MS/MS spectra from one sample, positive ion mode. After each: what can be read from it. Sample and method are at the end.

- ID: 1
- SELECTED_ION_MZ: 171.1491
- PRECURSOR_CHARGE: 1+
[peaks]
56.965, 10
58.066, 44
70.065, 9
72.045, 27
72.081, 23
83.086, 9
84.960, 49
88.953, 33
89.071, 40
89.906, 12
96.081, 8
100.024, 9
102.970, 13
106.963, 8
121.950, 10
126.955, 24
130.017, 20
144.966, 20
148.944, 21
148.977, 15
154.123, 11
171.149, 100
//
C9H19N2O+; most likely C9H18N2O as [M+H]+. No structure assigned. Elutes at 22 s.

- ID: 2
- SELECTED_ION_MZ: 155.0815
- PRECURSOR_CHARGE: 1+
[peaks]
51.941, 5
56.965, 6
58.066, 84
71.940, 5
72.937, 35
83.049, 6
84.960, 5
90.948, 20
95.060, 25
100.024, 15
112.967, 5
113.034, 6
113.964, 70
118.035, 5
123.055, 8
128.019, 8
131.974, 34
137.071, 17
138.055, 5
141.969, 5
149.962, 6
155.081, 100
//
C7H11N2O2+; most likely C7H10N2O2 as [M+H]+. No structure assigned. Elutes at 22 s.

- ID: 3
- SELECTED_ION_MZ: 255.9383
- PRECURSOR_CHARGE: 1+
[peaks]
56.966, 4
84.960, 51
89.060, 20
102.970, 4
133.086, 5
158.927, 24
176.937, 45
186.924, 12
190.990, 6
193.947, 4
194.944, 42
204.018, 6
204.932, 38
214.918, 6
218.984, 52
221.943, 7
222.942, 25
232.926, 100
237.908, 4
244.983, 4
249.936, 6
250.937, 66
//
Likely inorganic or metal-containing ion. (p = 0.80). Elutes at 21 s.

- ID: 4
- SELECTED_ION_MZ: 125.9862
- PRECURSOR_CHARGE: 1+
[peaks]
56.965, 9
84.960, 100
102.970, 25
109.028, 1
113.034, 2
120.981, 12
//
Likely calcium adduct ion: CaC3H4NO2+. (p = 0.65). Elutes at 22 s.

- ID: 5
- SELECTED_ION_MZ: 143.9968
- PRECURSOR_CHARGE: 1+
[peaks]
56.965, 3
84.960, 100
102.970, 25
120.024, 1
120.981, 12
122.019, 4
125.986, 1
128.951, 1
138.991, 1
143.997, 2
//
Likely inorganic or metal-containing ion. (p = 0.80). Elutes at 23 s.

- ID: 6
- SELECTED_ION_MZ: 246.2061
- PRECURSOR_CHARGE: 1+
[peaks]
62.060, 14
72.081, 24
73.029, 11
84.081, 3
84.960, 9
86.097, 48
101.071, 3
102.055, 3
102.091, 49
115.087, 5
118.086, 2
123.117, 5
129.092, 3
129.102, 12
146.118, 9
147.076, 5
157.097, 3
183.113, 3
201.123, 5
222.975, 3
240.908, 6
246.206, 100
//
Ion formula probably C13H28NO3+. (p = 0.77). Elutes at 24 s.
Assigned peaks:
- 246.206 precursor
- 146.118 C7H16NO2+
- 129.092 C7H13O2+
- 123.117 C9H15+
- 118.086 C5H12NO2+
- 102.091 C5H12NO+
- 102.055 C4H8NO2+
- 86.097 C5H12N+
- 84.081 C5H10N+
- 73.029 C3H5O2+
- 72.081 C4H10N+
- 62.060 C2H8NO+

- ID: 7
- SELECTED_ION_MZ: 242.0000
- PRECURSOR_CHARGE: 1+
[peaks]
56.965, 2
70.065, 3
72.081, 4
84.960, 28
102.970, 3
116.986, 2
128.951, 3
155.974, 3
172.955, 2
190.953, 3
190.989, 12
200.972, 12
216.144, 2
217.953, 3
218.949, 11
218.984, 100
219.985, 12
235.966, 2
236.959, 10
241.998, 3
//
Likely inorganic or metal-containing ion. (p = 0.80). Elutes at 22 s.

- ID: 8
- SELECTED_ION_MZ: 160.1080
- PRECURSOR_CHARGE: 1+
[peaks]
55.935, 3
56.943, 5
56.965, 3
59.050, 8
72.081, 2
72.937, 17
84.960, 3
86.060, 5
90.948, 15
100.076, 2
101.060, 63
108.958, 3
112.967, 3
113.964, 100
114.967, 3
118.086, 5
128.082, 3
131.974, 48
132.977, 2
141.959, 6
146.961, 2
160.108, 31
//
C6H14N3O2+; most likely C6H13N3O2 as [M+H]+. No structure assigned. Some main peaks are unassigned, so the spectrum may be mixed. Elutes at 23 s.

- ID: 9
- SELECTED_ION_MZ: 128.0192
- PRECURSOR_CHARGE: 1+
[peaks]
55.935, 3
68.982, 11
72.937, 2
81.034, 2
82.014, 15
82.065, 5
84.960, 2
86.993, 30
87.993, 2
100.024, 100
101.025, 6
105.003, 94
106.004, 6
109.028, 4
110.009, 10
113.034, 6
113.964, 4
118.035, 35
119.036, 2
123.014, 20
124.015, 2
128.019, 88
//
Likely magnesium adduct ion: MgC3H6NO3+. (p = 0.73). Elutes at 21 s.

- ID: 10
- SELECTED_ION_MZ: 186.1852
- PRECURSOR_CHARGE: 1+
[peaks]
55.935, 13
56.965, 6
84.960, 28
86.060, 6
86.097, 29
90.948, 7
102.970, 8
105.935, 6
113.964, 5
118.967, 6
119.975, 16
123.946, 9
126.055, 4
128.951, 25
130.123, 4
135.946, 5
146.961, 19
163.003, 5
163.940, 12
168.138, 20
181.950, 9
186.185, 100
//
C11H24NO+; most likely C11H23NO as [M+H]+. No structure assigned. Elutes at 24 s.

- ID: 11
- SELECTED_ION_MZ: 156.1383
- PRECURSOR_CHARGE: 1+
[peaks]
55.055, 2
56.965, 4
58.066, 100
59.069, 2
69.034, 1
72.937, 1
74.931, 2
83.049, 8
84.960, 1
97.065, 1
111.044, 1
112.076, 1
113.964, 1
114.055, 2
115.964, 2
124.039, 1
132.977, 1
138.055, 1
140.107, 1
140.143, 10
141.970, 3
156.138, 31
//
[M+H]+ of C9H17NO; best candidate, uncertain: Triacetonamine, CC1(C)CC(=O)CC(C)(C)N1. Likely class: Piperidines. (p = 0.65). Elutes at 23 s.
Structure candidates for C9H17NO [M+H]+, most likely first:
- 0.65 Triacetonamine, CC1(C)CC(=O)CC(C)(C)N1
- 0.03 2,2,6,6-tetramethylpiperidin-3-one, CC1(C)CCC(=O)C(C)(C)N1
- 0.32 other
Assigned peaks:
- 156.138 precursor
- 83.049 C5H7O+
- 58.066 C3H8N+

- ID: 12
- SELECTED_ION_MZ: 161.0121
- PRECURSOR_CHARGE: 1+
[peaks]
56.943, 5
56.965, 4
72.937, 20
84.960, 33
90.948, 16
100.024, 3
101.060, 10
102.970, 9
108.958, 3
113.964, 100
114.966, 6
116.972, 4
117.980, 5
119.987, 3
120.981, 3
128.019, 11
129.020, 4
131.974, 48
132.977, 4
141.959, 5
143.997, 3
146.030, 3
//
Likely inorganic or metal-containing ion. This scan alone may not settle the call. (p = 0.78). Elutes at 21 s.

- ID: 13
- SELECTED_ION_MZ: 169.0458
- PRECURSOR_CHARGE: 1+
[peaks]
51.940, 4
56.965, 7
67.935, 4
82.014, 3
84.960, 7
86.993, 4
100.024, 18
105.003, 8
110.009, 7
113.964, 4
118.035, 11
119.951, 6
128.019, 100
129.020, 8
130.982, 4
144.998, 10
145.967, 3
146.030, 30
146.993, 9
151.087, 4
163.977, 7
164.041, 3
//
Likely magnesium adduct ion: MgC5H9N2O3+. (p = 0.93). Elutes at 21 s.

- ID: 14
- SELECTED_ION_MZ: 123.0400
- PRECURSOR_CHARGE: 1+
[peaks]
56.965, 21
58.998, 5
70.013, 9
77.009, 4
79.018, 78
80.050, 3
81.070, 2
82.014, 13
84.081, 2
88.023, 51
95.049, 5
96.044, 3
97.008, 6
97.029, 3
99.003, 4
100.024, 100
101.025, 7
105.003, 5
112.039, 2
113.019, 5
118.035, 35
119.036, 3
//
Likely magnesium adduct ion: MgC4H7N2O+. This scan alone may not settle the call. (p = 0.84). Elutes at 21 s.

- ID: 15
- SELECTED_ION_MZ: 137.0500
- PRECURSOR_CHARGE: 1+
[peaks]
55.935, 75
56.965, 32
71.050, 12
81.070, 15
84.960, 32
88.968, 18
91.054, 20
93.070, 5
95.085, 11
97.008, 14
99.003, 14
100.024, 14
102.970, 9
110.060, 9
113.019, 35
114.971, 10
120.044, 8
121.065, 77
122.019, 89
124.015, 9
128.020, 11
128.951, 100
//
Fragments with one fitting formula: 71.050 C4H7O+. No confident formula. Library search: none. Elutes at 22 s.

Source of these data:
Source given for the study: environmental samples
MS platform: Q Exactive
Preparation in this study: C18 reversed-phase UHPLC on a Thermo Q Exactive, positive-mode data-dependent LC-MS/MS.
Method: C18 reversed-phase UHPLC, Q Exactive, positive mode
Dataset: EMP 500 Metabolomics
Tags: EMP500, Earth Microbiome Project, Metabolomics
